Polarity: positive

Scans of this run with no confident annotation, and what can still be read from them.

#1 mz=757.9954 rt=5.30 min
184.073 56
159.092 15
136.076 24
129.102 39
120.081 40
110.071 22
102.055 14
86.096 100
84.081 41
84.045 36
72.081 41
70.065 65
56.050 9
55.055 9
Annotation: Small ions: 120.081 C8H10N+, 86.096 C5H12N+, 84.081 C5H10N+, 72.081 C4H10N+, 70.065 C4H8N+. Often a marker: 120.081 (phenylalanine immonium), 84.081 (lysine or pipecolate immonium), 70.065 (proline immonium); isomers are possible. Formula: undetermined. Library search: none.

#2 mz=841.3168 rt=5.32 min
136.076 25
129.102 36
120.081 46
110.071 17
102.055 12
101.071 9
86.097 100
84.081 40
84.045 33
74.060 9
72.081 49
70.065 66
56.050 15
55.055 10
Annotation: Small ions: 120.081 C8H10N+, 86.097 C5H12N+, 84.081 C5H10N+, 72.081 C4H10N+, 70.065 C4H8N+. Often a marker: 120.081 (phenylalanine immonium), 86.097 (leucine or isoleucine immonium), 84.081 (lysine or pipecolate immonium); isomers are possible. Formula: undetermined. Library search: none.

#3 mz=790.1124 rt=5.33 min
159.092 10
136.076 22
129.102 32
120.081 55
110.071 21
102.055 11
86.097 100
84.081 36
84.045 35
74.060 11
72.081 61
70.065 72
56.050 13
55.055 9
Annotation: Small ions: 120.081 C8H10N+, 86.097 C5H12N+, 84.081 C5H10N+, 72.081 C4H10N+, 70.065 C4H8N+. Often a marker: 120.081 (phenylalanine immonium), 84.081 (lysine or pipecolate immonium), 70.065 (proline immonium); isomers are possible. Formula: undetermined. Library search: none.

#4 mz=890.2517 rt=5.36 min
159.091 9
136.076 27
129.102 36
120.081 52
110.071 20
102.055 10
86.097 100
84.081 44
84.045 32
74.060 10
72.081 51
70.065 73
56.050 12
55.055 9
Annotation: Small ions: 120.081 C8H10N+, 86.097 C5H12N+, 84.081 C5H10N+, 72.081 C4H10N+, 70.065 C4H8N+. Often a marker: 120.081 (phenylalanine immonium), 86.097 (leucine or isoleucine immonium), 84.081 (lysine or pipecolate immonium); isomers are possible. Formula: undetermined. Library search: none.

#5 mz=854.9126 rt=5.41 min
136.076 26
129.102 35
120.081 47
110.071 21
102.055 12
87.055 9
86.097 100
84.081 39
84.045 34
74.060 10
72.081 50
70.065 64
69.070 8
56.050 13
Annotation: Small ions: 120.081 C8H10N+, 86.097 C5H12N+, 84.081 C5H10N+, 72.081 C4H10N+, 70.065 C4H8N+. Often a marker: 120.081 (phenylalanine immonium), 86.097 (leucine or isoleucine immonium), 84.081 (lysine or pipecolate immonium); isomers are possible. Formula: undetermined. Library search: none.

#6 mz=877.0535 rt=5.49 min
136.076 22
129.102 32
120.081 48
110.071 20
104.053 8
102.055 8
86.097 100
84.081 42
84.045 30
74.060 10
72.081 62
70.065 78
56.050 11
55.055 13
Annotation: Small ions: 120.081 C8H10N+, 86.097 C5H12N+, 84.081 C5H10N+, 72.081 C4H10N+, 70.065 C4H8N+. Often a marker: 120.081 (phenylalanine immonium), 86.097 (leucine or isoleucine immonium), 84.081 (lysine or pipecolate immonium); isomers are possible. Formula: undetermined. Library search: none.

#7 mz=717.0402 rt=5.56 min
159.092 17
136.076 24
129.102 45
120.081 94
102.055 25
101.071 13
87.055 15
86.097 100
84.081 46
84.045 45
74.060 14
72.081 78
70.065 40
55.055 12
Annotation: Small ions: 120.081 C8H10N+, 86.097 C5H12N+, 84.081 C5H10N+, 84.045 C4H6NO+, 72.081 C4H10N+. Often a marker: 120.081 (phenylalanine immonium), 86.097 (leucine or isoleucine immonium), 84.081 (lysine or pipecolate immonium); isomers are possible. Formula: undetermined. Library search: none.

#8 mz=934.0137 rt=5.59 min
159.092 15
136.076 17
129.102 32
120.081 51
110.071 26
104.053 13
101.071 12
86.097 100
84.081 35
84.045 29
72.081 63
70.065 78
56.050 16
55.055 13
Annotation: Small ions: 120.081 C8H10N+, 86.097 C5H12N+, 84.081 C5H10N+, 72.081 C4H10N+, 70.065 C4H8N+. Often a marker: 120.081 (phenylalanine immonium), 86.097 (leucine or isoleucine immonium), 84.081 (lysine or pipecolate immonium); isomers are possible. Formula: undetermined. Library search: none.

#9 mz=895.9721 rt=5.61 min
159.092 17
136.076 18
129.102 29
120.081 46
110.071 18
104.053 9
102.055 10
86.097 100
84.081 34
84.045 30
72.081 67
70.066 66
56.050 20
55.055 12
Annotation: Small ions: 120.081 C8H10N+, 86.097 C5H12N+, 84.081 C5H10N+, 72.081 C4H10N+, 70.066 C4H8N+. Often a marker: 120.081 (phenylalanine immonium), 86.097 (leucine or isoleucine immonium), 84.081 (lysine or pipecolate immonium); isomers are possible. Formula: undetermined. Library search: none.

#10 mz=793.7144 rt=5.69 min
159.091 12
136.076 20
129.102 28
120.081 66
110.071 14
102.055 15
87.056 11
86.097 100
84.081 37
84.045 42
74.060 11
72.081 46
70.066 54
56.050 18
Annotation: Small ions: 120.081 C8H10N+, 86.097 C5H12N+, 84.045 C4H6NO+, 72.081 C4H10N+, 70.066 C4H8N+. Often a marker: 120.081 (phenylalanine immonium), 86.097 (leucine or isoleucine immonium), 84.045 (glutamate or glutamine fragment); isomers are possible. Formula: undetermined. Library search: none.

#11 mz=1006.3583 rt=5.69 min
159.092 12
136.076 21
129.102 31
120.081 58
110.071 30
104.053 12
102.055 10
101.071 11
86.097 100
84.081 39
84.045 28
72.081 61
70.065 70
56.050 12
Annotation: Small ions: 120.081 C8H10N+, 86.097 C5H12N+, 84.081 C5H10N+, 72.081 C4H10N+, 70.065 C4H8N+. Often a marker: 120.081 (phenylalanine immonium), 86.097 (leucine or isoleucine immonium), 84.081 (lysine or pipecolate immonium); isomers are possible. Formula: undetermined. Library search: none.

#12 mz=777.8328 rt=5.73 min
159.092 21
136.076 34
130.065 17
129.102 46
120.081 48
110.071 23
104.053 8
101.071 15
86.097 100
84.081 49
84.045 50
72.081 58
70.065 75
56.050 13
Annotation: Small ions: 86.097 C5H12N+, 84.081 C5H10N+, 84.045 C4H6NO+, 72.081 C4H10N+, 70.065 C4H8N+. Often a marker: 86.097 (leucine or isoleucine immonium), 84.081 (lysine or pipecolate immonium), 84.045 (glutamate or glutamine fragment); isomers are possible. Formula: undetermined. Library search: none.

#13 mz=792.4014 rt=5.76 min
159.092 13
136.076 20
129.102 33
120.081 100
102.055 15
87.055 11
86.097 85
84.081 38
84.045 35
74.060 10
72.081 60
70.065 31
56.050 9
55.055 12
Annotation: Small ions: 120.081 C8H10N+, 86.097 C5H12N+, 84.081 C5H10N+, 84.045 C4H6NO+, 72.081 C4H10N+. Often a marker: 120.081 (phenylalanine immonium), 84.081 (lysine or pipecolate immonium), 84.045 (glutamate or glutamine fragment); isomers are possible. Formula: undetermined. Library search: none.

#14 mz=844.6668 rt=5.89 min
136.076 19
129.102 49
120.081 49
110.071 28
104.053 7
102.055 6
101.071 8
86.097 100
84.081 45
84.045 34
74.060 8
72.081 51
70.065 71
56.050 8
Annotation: Small ions: 120.081 C8H10N+, 86.097 C5H12N+, 84.081 C5H10N+, 72.081 C4H10N+, 70.065 C4H8N+. Often a marker: 120.081 (phenylalanine immonium), 86.097 (leucine or isoleucine immonium), 84.081 (lysine or pipecolate immonium); isomers are possible. Formula: undetermined. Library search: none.

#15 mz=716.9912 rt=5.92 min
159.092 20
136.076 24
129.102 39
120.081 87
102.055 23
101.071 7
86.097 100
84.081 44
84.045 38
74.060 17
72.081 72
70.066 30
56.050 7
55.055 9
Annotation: Small ions: 120.081 C8H10N+, 86.097 C5H12N+, 84.081 C5H10N+, 84.045 C4H6NO+, 72.081 C4H10N+. Often a marker: 120.081 (phenylalanine immonium), 86.097 (leucine or isoleucine immonium), 84.081 (lysine or pipecolate immonium); isomers are possible. Formula: undetermined. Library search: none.

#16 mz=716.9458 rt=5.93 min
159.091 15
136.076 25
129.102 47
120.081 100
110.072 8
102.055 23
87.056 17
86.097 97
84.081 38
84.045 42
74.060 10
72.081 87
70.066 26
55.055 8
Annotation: Small ions: 120.081 C8H10N+, 86.097 C5H12N+, 84.081 C5H10N+, 84.045 C4H6NO+, 72.081 C4H10N+. Often a marker: 120.081 (phenylalanine immonium), 86.097 (leucine or isoleucine immonium), 84.081 (lysine or pipecolate immonium); isomers are possible. Formula: undetermined. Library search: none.

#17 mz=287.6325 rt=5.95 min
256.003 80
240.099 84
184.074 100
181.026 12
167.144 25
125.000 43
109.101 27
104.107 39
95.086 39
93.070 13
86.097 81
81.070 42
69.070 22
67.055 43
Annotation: Small ions: 86.097 C5H12N+, 81.070 C6H9+, 69.070 C5H9+, 67.055 C5H7+. Formula: undetermined. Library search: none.

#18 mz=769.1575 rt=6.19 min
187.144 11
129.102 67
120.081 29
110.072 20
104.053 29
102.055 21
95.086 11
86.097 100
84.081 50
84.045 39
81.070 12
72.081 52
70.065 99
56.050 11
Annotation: Small ions: 86.097 C5H12N+, 84.081 C5H10N+, 84.045 C4H6NO+, 72.081 C4H10N+, 70.065 C4H8N+. Often a marker: 86.097 (leucine or isoleucine immonium), 84.081 (lysine or pipecolate immonium), 84.045 (glutamate or glutamine fragment); isomers are possible. Formula: undetermined. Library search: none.

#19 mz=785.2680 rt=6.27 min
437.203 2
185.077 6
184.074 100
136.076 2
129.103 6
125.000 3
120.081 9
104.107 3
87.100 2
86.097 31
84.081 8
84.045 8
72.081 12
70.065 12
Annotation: Small ions: 120.081 C8H10N+, 86.097 C5H12N+, 84.045 C4H6NO+, 72.081 C4H10N+, 70.065 C4H8N+. Formula: undetermined. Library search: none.

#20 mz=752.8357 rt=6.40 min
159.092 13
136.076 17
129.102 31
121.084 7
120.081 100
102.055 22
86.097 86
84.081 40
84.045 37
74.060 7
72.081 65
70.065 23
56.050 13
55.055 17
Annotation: Small ions: 120.081 C8H10N+, 86.097 C5H12N+, 84.081 C5H10N+, 84.045 C4H6NO+, 72.081 C4H10N+. Often a marker: 120.081 (phenylalanine immonium), 86.097 (leucine or isoleucine immonium), 84.081 (lysine or pipecolate immonium); isomers are possible. Formula: undetermined. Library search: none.

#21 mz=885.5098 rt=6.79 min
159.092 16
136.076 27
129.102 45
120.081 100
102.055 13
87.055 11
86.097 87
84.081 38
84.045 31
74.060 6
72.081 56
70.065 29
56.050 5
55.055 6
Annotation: Small ions: 120.081 C8H10N+, 86.097 C5H12N+, 84.081 C5H10N+, 84.045 C4H6NO+, 72.081 C4H10N+. Often a marker: 120.081 (phenylalanine immonium), 86.097 (leucine or isoleucine immonium), 84.081 (lysine or pipecolate immonium); isomers are possible. Formula: undetermined. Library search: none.

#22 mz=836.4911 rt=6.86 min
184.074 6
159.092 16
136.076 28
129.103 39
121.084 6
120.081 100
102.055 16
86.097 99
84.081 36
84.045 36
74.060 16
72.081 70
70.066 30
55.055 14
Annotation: Small ions: 129.103 C6H13N2O+, 120.081 C8H10N+, 86.097 C5H12N+, 84.081 C5H10N+, 72.081 C4H10N+. Often a marker: 120.081 (phenylalanine immonium), 84.081 (lysine or pipecolate immonium); isomers are possible. Formula: undetermined. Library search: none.

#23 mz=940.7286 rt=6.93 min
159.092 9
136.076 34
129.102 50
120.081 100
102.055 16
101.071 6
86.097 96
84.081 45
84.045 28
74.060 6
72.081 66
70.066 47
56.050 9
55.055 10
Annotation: Small ions: 120.081 C8H10N+, 86.097 C5H12N+, 84.081 C5H10N+, 72.081 C4H10N+, 70.066 C4H8N+. Often a marker: 120.081 (phenylalanine immonium), 86.097 (leucine or isoleucine immonium), 84.081 (lysine or pipecolate immonium); isomers are possible. Formula: undetermined. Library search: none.

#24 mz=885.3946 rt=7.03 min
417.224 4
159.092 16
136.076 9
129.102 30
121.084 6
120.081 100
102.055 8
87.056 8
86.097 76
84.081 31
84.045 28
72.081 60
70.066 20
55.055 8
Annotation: Small ions: 120.081 C8H10N+, 86.097 C5H12N+, 84.081 C5H10N+, 84.045 C4H6NO+, 72.081 C4H10N+. Often a marker: 120.081 (phenylalanine immonium), 86.097 (leucine or isoleucine immonium), 84.081 (lysine or pipecolate immonium); isomers are possible. Formula: undetermined. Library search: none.
